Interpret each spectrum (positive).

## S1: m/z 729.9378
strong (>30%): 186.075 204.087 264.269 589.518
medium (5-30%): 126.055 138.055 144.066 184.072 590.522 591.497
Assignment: Fragments with one fitting formula: 126.055 C6H8NO2+. Formula: undetermined. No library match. Eluted at 10.0 min.

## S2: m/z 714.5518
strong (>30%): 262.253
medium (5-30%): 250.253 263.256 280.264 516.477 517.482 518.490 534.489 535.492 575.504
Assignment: Tentatively the lipid HexCer 34:2;O3 (C40H75NO9, [M+H]+). Estimated probability 0.53. Eluted at 9.9 min.
Annotated peaks: 250.253 C17H32N+; 262.253 C18H32N+; 280.264 C18H34NO+; 516.477 C34H62NO2+; 534.489 C34H64NO3+; 575.504 C37H67O4+

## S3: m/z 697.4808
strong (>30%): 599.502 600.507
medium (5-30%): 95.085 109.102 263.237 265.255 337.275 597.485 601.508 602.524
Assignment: Ion C39H70O8P+, likely [M+H]+ of C39H69O8P; structure open. Class: Glycerophospholipids. This scan alone may not settle the call. Estimated probability 0.88. Eluted at 9.9 min.
Annotated peaks: 95.085 C7H11+; 109.102 C8H13+; 263.237 C18H31O+; 337.275 C21H37O3+; 599.502 C39H67O4+ (H3PO4 lost)

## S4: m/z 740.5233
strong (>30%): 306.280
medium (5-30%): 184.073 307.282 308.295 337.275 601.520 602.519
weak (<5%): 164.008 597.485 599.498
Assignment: Likely LNAPE 18:2/N-18:2, CCCCCC=CCC=CCCCCCCCC(=O)NCCOP(=O)(O)OCC(O)COC(=O)CCCCCCCC=CCC=CCCCCC or a close isomer (C41H74NO8P, [M+H]+). Class: Glycerophospholipids. Estimated probability 0.76. Eluted at 10.3 min.
Structure candidates for C41H74NO8P [M+H]+, most likely first: LNAPE 18:2/N-18:2, CCCCCC=CCC=CCCCCCCCC(=O)NCCOP(=O)(O)OCC(O)COC(=O)CCCCCCCC=CCC=CCCCCC, p=0.76; none of these, p=0.24
Annotated peaks: 184.073 C5H15NO4P+; 306.280 C20H36NO+; 308.295 C20H38NO+; 597.485 C32H70O7P+; 601.520 C39H69O4+

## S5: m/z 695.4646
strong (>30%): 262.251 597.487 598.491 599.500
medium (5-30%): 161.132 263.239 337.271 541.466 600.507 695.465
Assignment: Ion C37H69NaO8P+, likely [M+Na]+ of C37H69O8P; structure open. This scan alone may not settle the call. Estimated probability 0.79. Eluted at 10.1 min.
Annotated peaks: 161.132 C12H17+; 337.271 C19H38NaO3+; 597.487 C37H66NaO4+ (H3PO4 lost); 599.500 C37H68NaO4+ (HO4P lost); 695.465 C37H69NaO8P+ precursor

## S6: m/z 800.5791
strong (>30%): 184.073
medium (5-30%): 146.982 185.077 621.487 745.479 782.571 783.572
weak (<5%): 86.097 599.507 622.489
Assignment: Tentatively the lipid PC 36:3;O (C44H82NO9P, [M+H]+). Estimated probability 0.57. Eluted at 9.7 min.
Annotated peaks: 184.073 C5H15NO4P+; 782.571 C44H81NO8P+ (H2O lost)

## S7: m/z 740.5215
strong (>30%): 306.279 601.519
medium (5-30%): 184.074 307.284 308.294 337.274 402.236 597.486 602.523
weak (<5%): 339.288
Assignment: Likely LNAPE 18:2/N-18:2, CCCCCC=CCC=CCCCCCCCC(=O)NCCOP(=O)(O)OCC(O)COC(=O)CCCCCCCC=CCC=CCCCCC or a close isomer (C41H74NO8P, [M+H]+). Class: Glycerophospholipids. Estimated probability 0.76. Eluted at 10.3 min.
Structure candidates for C41H74NO8P [M+H]+, most likely first: LNAPE 18:2/N-18:2, CCCCCC=CCC=CCCCCCCCC(=O)NCCOP(=O)(O)OCC(O)COC(=O)CCCCCCCC=CCC=CCCCCC, p=0.76; none of these, p=0.24
Annotated peaks: 184.074 C5H15NO4P+; 306.279 C20H36NO+; 337.274 C21H37O3+; 597.486 C32H70O7P+; 601.519 C39H69O4+

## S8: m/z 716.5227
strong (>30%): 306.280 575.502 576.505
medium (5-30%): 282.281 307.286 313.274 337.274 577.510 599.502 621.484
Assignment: Composition C39H75NO8P+; not identified further. Class: Glycerophospholipids. Estimated probability 0.99. Eluted at 10.2 min.
Annotated peaks: 306.280 C20H36NO+; 313.274 C19H37O3+; 337.274 C21H37O3+; 621.484 C34H70O7P+ (C5H5NO lost)

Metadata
Source given for the study: food metagenome
Instrument: maXis
Study design: Untargeted metabolomics of food samples from a human diet study, extracted with ethanol and analysed by LC-MS on a QTOF instrument.
Preparation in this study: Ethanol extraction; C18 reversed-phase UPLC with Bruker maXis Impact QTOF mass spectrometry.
Material: food
Extract: ethanol
Method: C18 RP-UPLC, Bruker maXis Impact QTOF
Study: ONR - Human Diet - QTOF
